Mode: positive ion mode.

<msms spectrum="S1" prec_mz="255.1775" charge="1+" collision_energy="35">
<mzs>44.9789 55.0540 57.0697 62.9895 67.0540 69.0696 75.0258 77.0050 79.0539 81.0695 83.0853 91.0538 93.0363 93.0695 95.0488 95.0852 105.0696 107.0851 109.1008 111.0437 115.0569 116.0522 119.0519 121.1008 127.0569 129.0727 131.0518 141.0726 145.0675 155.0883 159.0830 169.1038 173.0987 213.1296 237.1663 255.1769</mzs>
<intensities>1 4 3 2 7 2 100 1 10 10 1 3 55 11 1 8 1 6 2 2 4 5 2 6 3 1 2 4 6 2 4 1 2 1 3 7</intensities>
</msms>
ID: Tentative formulas, best first: C15H27OS+ (score 0.84, explains 94%). If C15H27OS+: peaks explained: 145.0675 C7H13OS+, 141.0726 C8H13S+, 121.1008 C9H13+, 107.0851 C8H11+, 95.0852 C7H11+, 93.0695 C7H9+, 93.0363 C3H9OS+, 81.0695 C6H9+, 79.0539 C6H7+, 75.0258 C3H7S+, 67.0540 C5H7+. RT = 534 s

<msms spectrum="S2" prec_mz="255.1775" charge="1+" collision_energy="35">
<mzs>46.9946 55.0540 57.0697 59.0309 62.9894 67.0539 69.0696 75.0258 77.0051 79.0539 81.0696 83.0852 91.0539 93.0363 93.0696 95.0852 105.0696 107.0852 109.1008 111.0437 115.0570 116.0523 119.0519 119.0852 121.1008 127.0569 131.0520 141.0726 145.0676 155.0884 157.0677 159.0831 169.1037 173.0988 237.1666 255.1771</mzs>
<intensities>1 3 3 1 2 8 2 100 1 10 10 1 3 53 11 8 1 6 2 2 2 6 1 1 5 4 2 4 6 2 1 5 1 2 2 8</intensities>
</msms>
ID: Tentative formulas, best first: C15H27OS+ (score 0.81, explains 96%). If C15H27OS+: main product ions: 159.0831 C8H15OS+, 145.0676 C7H13OS+, 121.1008 C9H13+, 107.0852 C8H11+, 95.0852 C7H11+, 93.0696 C7H9+, 93.0363 C3H9OS+, 81.0696 C6H9+, 79.0539 C6H7+, 75.0258 C3H7S+, 67.0539 C5H7+. RT = 530 s

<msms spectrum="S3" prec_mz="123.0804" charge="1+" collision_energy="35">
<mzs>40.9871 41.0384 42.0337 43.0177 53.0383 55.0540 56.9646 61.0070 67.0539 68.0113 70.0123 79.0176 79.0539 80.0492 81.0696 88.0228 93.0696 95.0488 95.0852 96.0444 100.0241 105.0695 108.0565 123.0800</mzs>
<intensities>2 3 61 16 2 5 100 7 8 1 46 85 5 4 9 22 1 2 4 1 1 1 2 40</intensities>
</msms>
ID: Ion C8H11O+, likely [M+H]+ of C8H10O; structure open. Some main peaks are unassigned, so the spectrum may be mixed. RT = 532 s

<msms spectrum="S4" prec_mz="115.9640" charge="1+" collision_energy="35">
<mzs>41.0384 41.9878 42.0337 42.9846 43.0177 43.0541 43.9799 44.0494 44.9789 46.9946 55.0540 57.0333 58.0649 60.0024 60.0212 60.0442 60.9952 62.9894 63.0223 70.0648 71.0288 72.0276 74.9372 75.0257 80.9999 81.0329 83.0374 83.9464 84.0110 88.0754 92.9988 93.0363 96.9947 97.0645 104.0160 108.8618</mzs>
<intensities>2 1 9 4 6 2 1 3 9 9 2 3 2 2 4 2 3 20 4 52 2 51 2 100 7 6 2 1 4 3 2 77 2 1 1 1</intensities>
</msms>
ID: Unknown. RT = 533 s

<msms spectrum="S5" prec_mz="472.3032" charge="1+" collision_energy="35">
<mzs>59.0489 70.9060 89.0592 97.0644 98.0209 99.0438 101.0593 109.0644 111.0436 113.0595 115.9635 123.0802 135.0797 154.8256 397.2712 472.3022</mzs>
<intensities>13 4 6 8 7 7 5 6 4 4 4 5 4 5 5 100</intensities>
<ann>"C3H7O+" "" "" "C6H9O+" "C2H5NNaO2+" "C5H7O2+" "C5H9O2+" "C7H9O+" "C6H7O2+" "C6H9O2+" "" "C8H11O+" "C9H11O+" "" "C24H38NaO3+ (loss of C2H5NO2)" "precursor"</ann>
</msms>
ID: [M+Na]+ of C26H43NO5; probably Glycoursodeoxycholic acid, CC(CCC(=O)NCC(=O)O)C1CCC2C3C(O)CC4CC(O)CCC4(C)C3CCC12C or a near isomer. Class: Steroids and steroid derivatives. This scan alone may not settle the call. Estimated probability 0.76. RT = 531 s.
Candidates for C26H43NO5 [M+Na]+, with the chance of each: glycodeoxycholic acid, CC(CCC(=O)NCC(=O)O)C1CCC2C3CCC4CC(O)CCC4(C)C3CC(O)C12C (9%); Glycohyodeoxycholic acid, CC(CCC(=O)NCC(=O)O)C1CCC2C3CC(O)C4CC(O)CCC4(C)C3CCC12C (4%); Glycoursodeoxycholic acid, CC(CCC(=O)NCC(=O)O)C1CCC2C3C(O)CC4CC(O)CCC4(C)C3CCC12C (3%); not listed (84%)

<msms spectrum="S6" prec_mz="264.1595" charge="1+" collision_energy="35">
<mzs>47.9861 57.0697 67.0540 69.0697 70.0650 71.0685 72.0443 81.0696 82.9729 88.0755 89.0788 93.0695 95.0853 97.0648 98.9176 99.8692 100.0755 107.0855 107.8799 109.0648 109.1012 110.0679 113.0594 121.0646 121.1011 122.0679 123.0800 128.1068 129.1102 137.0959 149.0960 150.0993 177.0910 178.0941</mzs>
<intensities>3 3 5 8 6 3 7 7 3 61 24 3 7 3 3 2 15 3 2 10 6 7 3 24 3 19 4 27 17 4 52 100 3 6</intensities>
<ann>"" "" "C5H7+" "C5H9+" "C4H8N+" "" "C3H6NO+" "C6H9+" "" "C4H10NO+" "" "" "C7H11+" "" "" "" "C5H10NO+" "" "" "C7H9O+" "C8H13+" "" "" "C8H9O+" "" "" "" "C7H14NO+" "" "C9H13O+" "C10H13O+" "" "" ""</ann>
</msms>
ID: Ion C15H22NO3+, likely [M+H]+ of C15H21NO3; structure open. Estimated probability 0.94. RT = 534 s.
Candidates for C15H21NO3 [M+H]+, with the chance of each: 1-(4-methoxyphenyl)-2-methyl-2-morpholin-4-ylpropan-1-one, COc1ccc(C(=O)C(C)(C)N2CCOCC2)cc1 (27%); 1-(3-methoxyphenyl)-2-methyl-2-morpholin-4-ylpropan-1-one, COc1cccc(C(=O)C(C)(C)N2CCOCC2)c1 (5%); 2-(4-methoxyphenyl)-2-methyl-1-morpholin-4-ylpropan-1-one, COc1ccc(C(C)(C)C(=O)N2CCOCC2)cc1 (4%); not listed (64%)

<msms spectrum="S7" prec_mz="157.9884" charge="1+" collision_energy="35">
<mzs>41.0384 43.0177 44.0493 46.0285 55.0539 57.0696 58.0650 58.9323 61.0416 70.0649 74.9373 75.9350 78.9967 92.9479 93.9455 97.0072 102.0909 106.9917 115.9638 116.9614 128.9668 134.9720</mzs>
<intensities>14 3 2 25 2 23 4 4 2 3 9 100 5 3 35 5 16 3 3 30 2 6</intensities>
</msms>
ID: Likely inorganic or metal-containing ion. Estimated probability 0.80. RT = 534 s

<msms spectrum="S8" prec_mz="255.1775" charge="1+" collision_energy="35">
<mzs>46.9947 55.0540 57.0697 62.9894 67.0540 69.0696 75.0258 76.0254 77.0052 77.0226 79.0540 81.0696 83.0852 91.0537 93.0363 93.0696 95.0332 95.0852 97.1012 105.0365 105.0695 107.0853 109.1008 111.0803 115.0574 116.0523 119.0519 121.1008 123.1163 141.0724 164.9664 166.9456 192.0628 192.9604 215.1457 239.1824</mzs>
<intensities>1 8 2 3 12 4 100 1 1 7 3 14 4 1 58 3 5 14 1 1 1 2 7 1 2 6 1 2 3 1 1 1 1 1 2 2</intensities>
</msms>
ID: Tentative formulas, best first: C15H27OS+ (score 0.60, explains 87%). If C15H27OS+: peaks explained: 109.1008 C8H13+, 95.0852 C7H11+, 93.0363 C3H9OS+, 81.0696 C6H9+, 75.0258 C3H7S+, 69.0696 C5H9+, 67.0540 C5H7+, 55.0540 C4H7+. RT = 534 s

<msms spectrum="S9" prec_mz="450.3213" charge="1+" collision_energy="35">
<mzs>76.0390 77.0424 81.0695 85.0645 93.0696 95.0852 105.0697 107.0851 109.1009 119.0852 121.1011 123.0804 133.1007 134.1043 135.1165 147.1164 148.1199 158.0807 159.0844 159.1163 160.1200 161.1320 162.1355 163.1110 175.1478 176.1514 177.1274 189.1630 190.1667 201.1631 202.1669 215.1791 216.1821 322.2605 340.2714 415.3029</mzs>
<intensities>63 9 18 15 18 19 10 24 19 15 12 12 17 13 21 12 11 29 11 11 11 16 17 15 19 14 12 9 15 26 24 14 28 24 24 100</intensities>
<ann>"C2H6NO2+" "" "C6H9+" "C5H9O+" "C7H9+" "C7H11+" "C8H9+" "C8H11+" "C8H13+" "C9H11+" "C9H13+" "C8H11O+" "C10H13+" "" "C10H15+" "C11H15+" "" "C7H12NO3+" "" "C12H15+" "" "C12H17+" "" "C11H15O+" "C13H19+" "" "C12H17O+" "C14H21+" "" "C15H21+" "" "C16H23+" "" "" "" ""</ann>
</msms>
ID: The ion is C26H44NO5+. Class: Steroids and steroid derivatives. Estimated probability 1.00. RT = 531 s

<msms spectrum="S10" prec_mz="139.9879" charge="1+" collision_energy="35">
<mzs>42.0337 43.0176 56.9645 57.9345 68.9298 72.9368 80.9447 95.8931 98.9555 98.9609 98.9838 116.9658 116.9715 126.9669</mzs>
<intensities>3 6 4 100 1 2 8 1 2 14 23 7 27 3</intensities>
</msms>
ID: Likely inorganic or metal-containing ion. Estimated probability 0.80. RT = 530 s

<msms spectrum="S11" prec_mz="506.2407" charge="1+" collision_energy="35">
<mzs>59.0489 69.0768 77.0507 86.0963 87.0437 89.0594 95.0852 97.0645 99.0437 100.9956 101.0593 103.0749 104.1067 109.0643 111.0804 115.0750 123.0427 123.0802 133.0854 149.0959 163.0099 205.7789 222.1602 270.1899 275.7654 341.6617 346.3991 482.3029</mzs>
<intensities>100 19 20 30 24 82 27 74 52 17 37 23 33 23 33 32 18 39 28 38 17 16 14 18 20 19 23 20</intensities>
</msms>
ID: Not annotated. RT = 531 s

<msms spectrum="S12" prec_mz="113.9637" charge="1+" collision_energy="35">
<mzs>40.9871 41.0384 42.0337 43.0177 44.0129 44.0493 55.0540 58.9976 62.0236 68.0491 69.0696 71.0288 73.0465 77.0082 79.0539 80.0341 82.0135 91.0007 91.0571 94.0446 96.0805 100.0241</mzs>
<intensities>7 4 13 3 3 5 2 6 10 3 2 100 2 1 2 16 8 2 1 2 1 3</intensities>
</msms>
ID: Unknown. RT = 534 s

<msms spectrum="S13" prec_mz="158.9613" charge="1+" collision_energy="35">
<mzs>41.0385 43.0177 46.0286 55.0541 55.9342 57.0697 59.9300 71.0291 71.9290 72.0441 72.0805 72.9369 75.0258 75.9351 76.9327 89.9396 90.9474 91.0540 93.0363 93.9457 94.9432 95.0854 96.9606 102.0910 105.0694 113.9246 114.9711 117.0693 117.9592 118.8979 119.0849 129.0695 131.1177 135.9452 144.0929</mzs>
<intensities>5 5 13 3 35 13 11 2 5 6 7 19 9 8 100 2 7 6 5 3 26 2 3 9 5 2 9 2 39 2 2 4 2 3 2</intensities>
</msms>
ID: Unknown. RT = 532 s

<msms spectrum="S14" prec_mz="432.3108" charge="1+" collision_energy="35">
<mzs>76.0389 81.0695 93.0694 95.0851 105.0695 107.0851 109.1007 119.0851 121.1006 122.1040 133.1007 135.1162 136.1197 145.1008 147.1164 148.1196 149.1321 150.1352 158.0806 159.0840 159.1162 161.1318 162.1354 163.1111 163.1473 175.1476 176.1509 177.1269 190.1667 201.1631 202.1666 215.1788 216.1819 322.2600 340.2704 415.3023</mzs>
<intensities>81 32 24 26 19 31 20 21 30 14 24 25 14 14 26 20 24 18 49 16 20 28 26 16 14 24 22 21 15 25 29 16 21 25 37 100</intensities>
<ann>"C2H6NO2+" "C6H9+" "C7H9+" "C7H11+" "C8H9+" "C8H11+" "C8H13+" "C9H11+" "C9H13+" "" "C10H13+" "C10H15+" "" "C11H13+" "C11H15+" "" "C11H17+" "" "C7H12NO3+" "" "C12H15+" "C12H17+" "" "C11H15O+" "C12H19+" "C13H19+" "" "C12H17O+" "" "C15H21+" "" "C16H23+" "" "" "" ""</ann>
</msms>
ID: Tentative composition C26H42NO4+. Class: Steroids and steroid derivatives. Estimated probability 0.90. RT = 531 s

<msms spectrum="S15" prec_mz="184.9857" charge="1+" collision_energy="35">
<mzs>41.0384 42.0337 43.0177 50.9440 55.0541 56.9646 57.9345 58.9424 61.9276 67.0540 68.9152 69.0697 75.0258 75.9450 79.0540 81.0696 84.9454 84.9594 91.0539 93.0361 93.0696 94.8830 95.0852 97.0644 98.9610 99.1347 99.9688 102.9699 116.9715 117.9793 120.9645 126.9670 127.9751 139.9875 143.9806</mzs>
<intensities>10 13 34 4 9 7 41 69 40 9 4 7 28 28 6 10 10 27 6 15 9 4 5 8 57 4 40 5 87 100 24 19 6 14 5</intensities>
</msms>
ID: Likely inorganic or metal-containing ion. Estimated probability 0.80. RT = 533 s

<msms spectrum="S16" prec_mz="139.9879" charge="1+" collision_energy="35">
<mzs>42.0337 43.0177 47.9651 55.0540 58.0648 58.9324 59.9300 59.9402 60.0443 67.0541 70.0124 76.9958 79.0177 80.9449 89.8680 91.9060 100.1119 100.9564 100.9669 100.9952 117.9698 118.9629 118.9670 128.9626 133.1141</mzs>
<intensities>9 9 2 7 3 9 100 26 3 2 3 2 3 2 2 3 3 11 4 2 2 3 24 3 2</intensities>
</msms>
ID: Likely inorganic or metal-containing ion. Estimated probability 0.80. RT = 533 s

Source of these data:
Organism: Homo sapiens
Acquired on: Thermo Orbitrap Fusion Lumos Tribrid
This injection: time: day 28 after CAR T infusion; material: bone marrow serum; clinical group: leukemia, short-term responder to CD19 CAR T therapy; method: reversed-phase positive; treatment: CD19 CAR T cell therapy; sample source: Bone marrow serum
Study: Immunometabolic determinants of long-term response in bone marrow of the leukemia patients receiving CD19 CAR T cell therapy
